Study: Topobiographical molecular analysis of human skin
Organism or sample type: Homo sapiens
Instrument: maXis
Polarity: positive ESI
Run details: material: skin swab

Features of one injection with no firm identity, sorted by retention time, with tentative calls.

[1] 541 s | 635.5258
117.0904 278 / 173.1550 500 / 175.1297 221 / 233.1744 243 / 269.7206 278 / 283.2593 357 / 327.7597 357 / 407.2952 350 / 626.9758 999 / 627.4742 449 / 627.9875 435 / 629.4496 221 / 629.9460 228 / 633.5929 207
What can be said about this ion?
Ion formula probably C39H71O6+. This scan alone may not settle the call.

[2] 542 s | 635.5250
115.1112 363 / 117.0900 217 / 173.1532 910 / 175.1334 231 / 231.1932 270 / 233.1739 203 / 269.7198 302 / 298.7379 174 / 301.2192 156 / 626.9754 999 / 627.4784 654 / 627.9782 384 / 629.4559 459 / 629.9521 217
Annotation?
Ion formula probably C39H71O6+. This scan alone may not settle the call.

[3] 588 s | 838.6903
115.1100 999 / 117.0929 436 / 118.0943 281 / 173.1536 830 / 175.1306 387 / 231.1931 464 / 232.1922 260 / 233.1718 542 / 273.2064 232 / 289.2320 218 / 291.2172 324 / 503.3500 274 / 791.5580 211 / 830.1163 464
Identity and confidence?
Ion formula probably C53H92NO6+.
Annotated peaks: 115.1100 C7H15O+ | 173.1536 C10H21O2+ | 175.1306 C9H19O3+ | 231.1931 C13H27O3+ | 233.1718 C12H25O4+ | 273.2064 C15H29O4+

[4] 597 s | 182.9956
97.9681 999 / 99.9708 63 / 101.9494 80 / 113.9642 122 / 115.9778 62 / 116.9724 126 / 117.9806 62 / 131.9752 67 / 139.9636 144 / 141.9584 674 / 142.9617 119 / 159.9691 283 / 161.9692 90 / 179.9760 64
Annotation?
Likely inorganic or metal-containing ion.
